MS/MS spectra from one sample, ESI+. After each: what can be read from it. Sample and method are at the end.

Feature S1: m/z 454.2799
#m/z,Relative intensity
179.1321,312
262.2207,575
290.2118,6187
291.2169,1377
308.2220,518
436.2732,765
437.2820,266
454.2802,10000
Likely formula C24H39NO7 ([M+H]+, ion C24H40NO7+). (p = 0.87). RT = 4.5 min.
Peak formulas, by exact mass: m/z 290.2118 C18H28NO2+; m/z 308.2220 C18H30NO3+; m/z 454.2802 C24H40NO7+ precursor

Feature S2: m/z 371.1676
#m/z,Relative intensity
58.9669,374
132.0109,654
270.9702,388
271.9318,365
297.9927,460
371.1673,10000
Tentative composition C16H28NaO8+. This scan alone may not settle the call. RT = 4.6 min

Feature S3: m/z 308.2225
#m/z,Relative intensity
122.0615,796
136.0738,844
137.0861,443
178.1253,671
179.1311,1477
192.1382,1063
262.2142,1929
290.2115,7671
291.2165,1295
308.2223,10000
Likely formula C18H29NO3 ([M+H]+, ion C18H30NO3+). This scan alone may not settle the call. (p = 0.90). RT = 4.8 min.
Peak formulas, by exact mass: m/z 179.1311 C11H17NO+•; m/z 192.1382 C12H18NO+; m/z 290.2115 C18H28NO2+; m/z 308.2223 C18H30NO3+ precursor
Candidates for C18H29NO3 [M+H]+, with the chance of each: 1-hydroxy-12-(5-hydroxy-6-methylpyridin-2-yl)dodecan-6-one, Cc1nc(CCCCCCC(=O)CCCCCO)ccc1O 5%; 12-(4-hydroxyanilino)dodecanoic acid, O=C(O)CCCCCCCCCCCNc1ccc(O)cc1 3%; O=C(O)CC1(CN2CC3(CCCCC3)CC2=O)CCCCC1 3%; something else 89%

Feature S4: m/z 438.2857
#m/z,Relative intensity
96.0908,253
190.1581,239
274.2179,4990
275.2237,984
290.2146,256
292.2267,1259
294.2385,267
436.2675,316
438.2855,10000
Tentative composition C24H40NO6+. (p = 0.57). RT = 4.8 min.
Peak formulas, by exact mass: m/z 190.1581 C13H20N+; m/z 274.2179 C18H28NO+; m/z 292.2267 C18H30NO2+; m/z 438.2855 C24H40NO6+ precursor

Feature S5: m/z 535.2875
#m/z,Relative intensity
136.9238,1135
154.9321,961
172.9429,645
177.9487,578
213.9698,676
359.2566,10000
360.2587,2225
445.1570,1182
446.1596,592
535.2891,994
Likely formula C27H44O9 ([M+Na]+, ion C27H44NaO9+). This scan alone may not settle the call. (p = 0.91). RT = 5.3 min.
Peak formulas, by exact mass: m/z 359.2566 C21H36NaO3+; m/z 535.2891 C27H44NaO9+ precursor
Candidates for C27H44O9 [M+Na]+, with the chance of each: Pregnanetriol 3a-O-b-glucuronide, CC(O)C1(O)CCC2C3CCC4CC(OC5OC(C(=O)O)C(O)C(O)C5O)CCC4(C)C3CCC21C 8%; CC(O)C1CCC2C3CC(O)C4CC(OC5OC(C(=O)O)C(O)C(O)C5O)CCC4(C)C3CCC12C 4%; something else 88%

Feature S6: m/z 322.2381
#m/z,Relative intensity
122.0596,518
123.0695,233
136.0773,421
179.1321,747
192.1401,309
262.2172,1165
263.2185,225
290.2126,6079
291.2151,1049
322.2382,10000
Likely formula C19H31NO3 ([M+H]+, ion C19H32NO3+). This scan alone may not settle the call. (p = 0.90). RT = 5.3 min.
Peak formulas, by exact mass: m/z 122.0596 C7H8NO+; m/z 262.2172 C17H28NO+; m/z 290.2126 C18H28NO2+; m/z 322.2382 C19H32NO3+ precursor

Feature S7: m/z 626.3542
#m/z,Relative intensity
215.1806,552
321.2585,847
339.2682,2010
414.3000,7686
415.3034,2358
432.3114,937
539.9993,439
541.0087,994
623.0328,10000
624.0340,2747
Likely formula C32H51NO11 ([M+H]+, ion C32H52NO11+). Much of the strong signal is not assigned to this ion. RT = 5.4 min

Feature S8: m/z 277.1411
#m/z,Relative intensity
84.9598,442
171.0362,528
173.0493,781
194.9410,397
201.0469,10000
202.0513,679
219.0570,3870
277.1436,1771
Ion formula C14H22NaO4+; adduct and structure open. Another ion of the same compound would help confirm this. Much of the strong signal is not assigned to this ion. RT = 5.6 min

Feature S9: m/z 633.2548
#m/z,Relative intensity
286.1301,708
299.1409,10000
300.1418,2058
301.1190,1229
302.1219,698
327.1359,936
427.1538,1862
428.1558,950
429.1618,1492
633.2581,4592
Tentative composition C33H37N4O9+. (p = 0.66). RT = 5.8 min.
Peak formulas, by exact mass: m/z 286.1301 C13H20NO6+; m/z 299.1409 C20H17N3+•; m/z 301.1190 C16H17N2O4+; m/z 427.1538 C27H23O5+; m/z 429.1618 C17H25N4O9+; m/z 633.2581 C33H37N4O9+ precursor

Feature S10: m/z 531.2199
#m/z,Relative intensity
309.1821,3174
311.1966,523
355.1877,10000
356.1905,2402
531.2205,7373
Likely formula C26H36O10 ([M+Na]+, ion C26H36NaO10+). (p = 0.89). RT = 6.0 min.
Peak formulas, by exact mass: m/z 309.1821 C19H26NaO2+; m/z 311.1966 C19H28NaO2+; m/z 355.1877 C20H28NaO4+; m/z 531.2205 C26H36NaO10+ precursor

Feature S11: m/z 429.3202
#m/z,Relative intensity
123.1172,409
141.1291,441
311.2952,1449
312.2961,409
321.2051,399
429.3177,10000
Tentative composition C24H45O6+. (p = 0.84). RT = 7.9 min.
Peak formulas, by exact mass: m/z 123.1172 C9H15+; m/z 311.2952 C20H39O2+; m/z 429.3177 C24H45O6+ precursor

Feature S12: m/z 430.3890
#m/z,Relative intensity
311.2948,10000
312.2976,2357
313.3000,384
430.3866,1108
Tentatively bis(2-hydroxyethyl)-methyl-(2-octadecanoyloxyethyl)azanium, CCCCCCCCCCCCCCCCCC(=O)OCC[N+](C)(CCO)CCO or a related isomer (C25H52NO4, [M]+). (p = 0.62). RT = 8.1 min.
Peak formulas, by exact mass: m/z 311.2948 C20H39O2+; m/z 430.3866 C25H52NO4+ precursor
Candidates, with the chance of each: bis(2-hydroxyethyl)-methyl-(2-octadecanoyloxyethyl)azanium, CCCCCCCCCCCCCCCCCC(=O)OCC[N+](C)(CCO)CCO as [M]+ 62%; 2-(2-prop-2-enoxyethoxy)ethyl octadecanoate, C=CCOCCOCCOC(=O)CCCCCCCCCCCCCCCCC as [M+NH4]+ 4%; 2-[2-[2-(methylamino)ethoxy]ethoxy]ethyl octadecanoate, CCCCCCCCCCCCCCCCCC(=O)OCCOCCOCCNC as [M+H]+ 3%; something else 31%

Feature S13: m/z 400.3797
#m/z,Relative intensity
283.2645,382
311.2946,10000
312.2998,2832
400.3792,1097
Tentative composition C24H50NO3+. (p = 0.86). RT = 8.3 min.
Peak formulas, by exact mass: m/z 311.2946 C20H39O2+; m/z 400.3792 C24H50NO3+ precursor
Candidates for C24H50NO3 [M]+, with the chance of each: 2-hydroxyethyl-dimethyl-(2-octadecanoyloxyethyl)azanium, CCCCCCCCCCCCCCCCCC(=O)OCC[N+](C)(C)CCO 45%; something else 55%

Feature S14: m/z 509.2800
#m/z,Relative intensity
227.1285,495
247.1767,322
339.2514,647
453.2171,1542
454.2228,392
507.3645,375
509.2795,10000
Ion formula C29H43NaO4P+; adduct and structure open. Another ion of the same compound would help confirm this. RT = 8.3 min

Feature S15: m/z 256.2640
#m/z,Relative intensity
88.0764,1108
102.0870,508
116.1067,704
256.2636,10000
Likely formula C16H33NO ([M+H]+, ion C16H34NO+). (p = 0.81). RT = 8.3 min.
Peak formulas, by exact mass: m/z 88.0764 C4H10NO+; m/z 116.1067 C6H14NO+; m/z 256.2636 C16H34NO+ precursor
Candidates for C16H33NO [M+H]+, with the chance of each: Palmitamide, CCCCCCCCCCCCCCCC(N)=O 32%; N-tetradecylacetamide, CCCCCCCCCCCCCCNC(C)=O 15%; N-(12-methyltridecyl)acetamide, CC(=O)NCCCCCCCCCCCC(C)C 9%; N-dodecylbutanamide, CCCCCCCCCCCCNC(=O)CCC 6%; N-methylpentadecanamide, CCCCCCCCCCCCCCC(=O)NC 5%; something else 33%

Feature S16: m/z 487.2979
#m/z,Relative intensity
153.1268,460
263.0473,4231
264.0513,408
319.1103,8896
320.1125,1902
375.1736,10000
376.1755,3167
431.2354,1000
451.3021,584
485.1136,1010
Tentatively CC(C)(C)c1cc2c(c(C(C)(C)C)c1)OP(=O)(O)Oc1c(cc(C(C)(C)C)cc1C(C)(C)C)C2 (C29H43O4P, [M+H]+). (p = 0.58). RT = 8.4 min.
Peak formulas, by exact mass: m/z 153.1268 C10H17O+; m/z 263.0473 C13H12O4P+; m/z 319.1103 C17H20O4P+; m/z 375.1736 C21H28O4P+; m/z 431.2354 C25H36O4P+
Candidates for C29H43O4P [M+H]+, with the chance of each: CC(C)(C)c1cc2c(c(C(C)(C)C)c1)OP(=O)(O)Oc1c(cc(C(C)(C)C)cc1C(C)(C)C)C2 58%; something else 42%

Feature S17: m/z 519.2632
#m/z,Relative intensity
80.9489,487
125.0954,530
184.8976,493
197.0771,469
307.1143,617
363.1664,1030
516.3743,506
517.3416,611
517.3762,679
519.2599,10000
Tentative composition C32H36N2NaO3+. Another ion of the same compound would help confirm this. RT = 8.6 min

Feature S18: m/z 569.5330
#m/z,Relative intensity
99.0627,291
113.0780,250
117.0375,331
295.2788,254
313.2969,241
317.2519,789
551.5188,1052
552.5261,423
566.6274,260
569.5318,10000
Formula candidates: C36H73O2S+, score 0.16. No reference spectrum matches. RT = 8.9 min

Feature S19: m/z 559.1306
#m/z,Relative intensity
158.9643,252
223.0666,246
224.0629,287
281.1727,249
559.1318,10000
Reads as siloxane background ion. This scan alone may not settle the call. (p = 0.93). RT = 9.0 min

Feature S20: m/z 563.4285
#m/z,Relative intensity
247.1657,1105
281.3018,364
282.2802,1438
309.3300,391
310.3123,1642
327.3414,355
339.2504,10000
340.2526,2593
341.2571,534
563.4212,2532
Tentative composition C32H60NaO6+. This scan alone may not settle the call. (p = 0.73). RT = 9.1 min.
Peak formulas, by exact mass: m/z 247.1657 C14H24NaO2+; m/z 339.2504 C18H36NaO4+; m/z 563.4212 C32H60NaO6+ precursor

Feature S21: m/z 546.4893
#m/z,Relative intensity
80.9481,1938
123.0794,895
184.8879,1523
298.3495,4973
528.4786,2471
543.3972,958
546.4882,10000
Tentative composition C35H64NO3+. This scan alone may not settle the call. RT = 9.4 min

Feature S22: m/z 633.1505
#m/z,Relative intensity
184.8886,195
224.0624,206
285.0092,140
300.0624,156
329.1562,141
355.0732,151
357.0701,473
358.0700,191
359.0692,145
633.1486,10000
Reads as siloxane background ion. This scan alone may not settle the call. (p = 0.93). RT = 9.6 min

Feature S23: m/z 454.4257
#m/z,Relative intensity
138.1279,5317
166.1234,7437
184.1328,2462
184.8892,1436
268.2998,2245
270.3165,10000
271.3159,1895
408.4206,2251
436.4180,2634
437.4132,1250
Tentatively 10-(octadecylamino)-10-oxodecanoic acid, CCCCCCCCCCCCCCCCCCNC(=O)CCCCCCCCC(=O)O or a related isomer (C28H55NO3, [M+H]+). Class: Fatty Acyls. (p = 0.68). RT = 9.7 min.
Peak formulas, by exact mass: m/z 138.1279 C9H16N+; m/z 166.1234 C10H16NO+; m/z 184.1328 C10H18NO2+; m/z 268.2998 C18H38N+; m/z 270.3165 C18H40N+; m/z 408.4206 C27H54NO+
Candidates for C28H55NO3 [M+H]+, with the chance of each: 10-(octadecylamino)-10-oxodecanoic acid, CCCCCCCCCCCCCCCCCCNC(=O)CCCCCCCCC(=O)O 68%; something else 32%

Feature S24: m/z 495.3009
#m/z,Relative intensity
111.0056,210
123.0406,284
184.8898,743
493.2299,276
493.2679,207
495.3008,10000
Tentative composition C33H39N2O2+. This scan alone may not settle the call. RT = 9.8 min

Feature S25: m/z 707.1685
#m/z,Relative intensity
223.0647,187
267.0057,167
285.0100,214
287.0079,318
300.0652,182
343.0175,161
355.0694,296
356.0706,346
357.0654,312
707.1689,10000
Reads as siloxane background ion. This scan alone may not settle the call. (p = 0.93). RT = 10.1 min

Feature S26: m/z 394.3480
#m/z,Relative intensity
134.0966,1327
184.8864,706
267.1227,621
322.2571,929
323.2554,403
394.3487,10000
[M+H]+ of C28H43N, probably DODPA, CC(C)(C)CC(C)(C)c1ccc(Nc2ccc(C(C)(C)CC(C)(C)C)cc2)cc1. RT = 10.5 min

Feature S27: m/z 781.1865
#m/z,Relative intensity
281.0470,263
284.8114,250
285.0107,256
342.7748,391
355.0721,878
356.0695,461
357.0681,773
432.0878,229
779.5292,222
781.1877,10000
Reads as siloxane background ion. This scan alone may not settle the call. (p = 0.93). RT = 10.6 min

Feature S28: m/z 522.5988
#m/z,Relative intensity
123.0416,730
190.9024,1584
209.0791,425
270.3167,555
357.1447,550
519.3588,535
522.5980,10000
Tentative composition C36H76N+. This scan alone may not settle the call. RT = 10.7 min

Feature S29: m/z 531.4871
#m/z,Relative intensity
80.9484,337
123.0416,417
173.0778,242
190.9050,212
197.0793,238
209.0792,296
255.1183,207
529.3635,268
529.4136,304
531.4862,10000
Ion formula C32H64N2NaO2+; adduct and structure open. Another ion of the same compound would help confirm this. RT = 11.2 min

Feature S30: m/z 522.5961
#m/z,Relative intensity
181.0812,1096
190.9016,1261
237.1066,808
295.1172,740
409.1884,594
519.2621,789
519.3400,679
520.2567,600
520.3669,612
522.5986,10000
Tentative composition C36H76N+. This scan alone may not settle the call. RT = 11.3 min

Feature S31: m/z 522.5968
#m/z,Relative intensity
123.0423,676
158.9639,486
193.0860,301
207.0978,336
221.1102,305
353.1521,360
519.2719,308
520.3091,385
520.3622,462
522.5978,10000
Tentative composition C36H76N+. This scan alone may not settle the call. RT = 11.7 min

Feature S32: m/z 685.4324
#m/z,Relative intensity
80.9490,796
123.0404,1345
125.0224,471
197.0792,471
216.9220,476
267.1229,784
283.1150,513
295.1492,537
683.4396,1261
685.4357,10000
Tentative composition C42H63NaO4P+. Another ion of the same compound would help confirm this. RT = 11.8 min

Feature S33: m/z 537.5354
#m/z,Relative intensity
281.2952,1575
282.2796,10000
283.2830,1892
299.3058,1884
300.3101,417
Tentatively N-[2-(hexadecanoylamino)ethyl]hexadecanamide, CCCCCCCCCCCCCCCC(=O)NCCNC(=O)CCCCCCCCCCCCCCC or a related isomer (C34H68N2O2, [M+H]+). (p = 0.68). RT = 12.0 min.
Peak formulas, by exact mass: m/z 281.2952 C18H37N2+; m/z 282.2796 C18H36NO+; m/z 299.3058 C18H39N2O+
Candidates for C34H68N2O2 [M+H]+, with the chance of each: N-[2-(hexadecanoylamino)ethyl]hexadecanamide, CCCCCCCCCCCCCCCC(=O)NCCNC(=O)CCCCCCCCCCCCCCC 68%; something else 32%

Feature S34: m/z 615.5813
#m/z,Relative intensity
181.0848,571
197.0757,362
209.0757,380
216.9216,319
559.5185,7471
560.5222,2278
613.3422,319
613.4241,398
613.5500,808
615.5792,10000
Reads as inorganic or metal-containing ion. This scan alone may not settle the call. (p = 0.78). RT = 12.0 min

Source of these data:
Species: Homo sapiens
Acquired on: maXis
Preparation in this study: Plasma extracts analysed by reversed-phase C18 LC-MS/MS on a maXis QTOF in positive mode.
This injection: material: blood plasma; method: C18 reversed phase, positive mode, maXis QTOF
Project: ONR - Human-Plasma - QTOF
Accession: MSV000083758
